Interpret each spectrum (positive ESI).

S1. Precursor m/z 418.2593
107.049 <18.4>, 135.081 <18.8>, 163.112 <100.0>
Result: Composition C24H36NO5+; not identified further. (p = 0.95). RT 660 s.
Assigned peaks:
- 107.049 C7H7O+
- 135.081 C9H11O+
- 163.112 C11H15O+

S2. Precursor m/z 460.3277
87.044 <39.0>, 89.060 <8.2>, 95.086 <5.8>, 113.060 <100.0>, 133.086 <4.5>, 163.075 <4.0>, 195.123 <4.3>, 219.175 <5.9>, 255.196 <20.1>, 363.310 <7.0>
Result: Best ion formula, uncertain: C24H46NO7+. (p = 0.63). RT 674 s.
Assigned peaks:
- 87.044 C4H7O2+
- 95.086 C7H11+
- 113.060 C6H9O2+
- 163.075 C10H11O2+
- 195.123 C8H19O5+
- 219.175 C15H23O+
- 255.196 C15H27O3+

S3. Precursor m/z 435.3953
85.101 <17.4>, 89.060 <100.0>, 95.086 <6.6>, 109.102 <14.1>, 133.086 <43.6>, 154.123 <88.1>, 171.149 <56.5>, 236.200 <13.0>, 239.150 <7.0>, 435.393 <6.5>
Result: Ion C27H51N2O2+, likely [M+H]+ of C27H50N2O2; structure open. (p = 0.75). RT 681 s.
Assigned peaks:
- 85.101 C6H13+
- 95.086 C7H11+
- 109.102 C8H13+
- 154.123 C9H16NO+
- 171.149 C9H19N2O+
- 435.393 C27H51N2O2+ precursor

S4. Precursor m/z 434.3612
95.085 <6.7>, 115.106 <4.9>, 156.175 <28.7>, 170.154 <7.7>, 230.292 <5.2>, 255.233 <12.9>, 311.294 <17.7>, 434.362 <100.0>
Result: Low-mass fragments fit 170.154 C10H20NO+, 156.175 C10H22N+, 95.085 C7H11+. RT 721 s.

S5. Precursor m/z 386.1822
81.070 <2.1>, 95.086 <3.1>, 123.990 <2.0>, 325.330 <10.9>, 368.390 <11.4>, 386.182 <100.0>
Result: Low-mass fragments fit 95.086 C7H11+, 81.070 C6H9+. RT 730 s.

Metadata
Source given for the study: environmental samples
Mass spectrometer: Q Exactive
This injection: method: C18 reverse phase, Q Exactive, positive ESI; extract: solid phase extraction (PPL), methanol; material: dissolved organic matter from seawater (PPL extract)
Dataset: Lab ETNP 2017 and 2018
MassIVE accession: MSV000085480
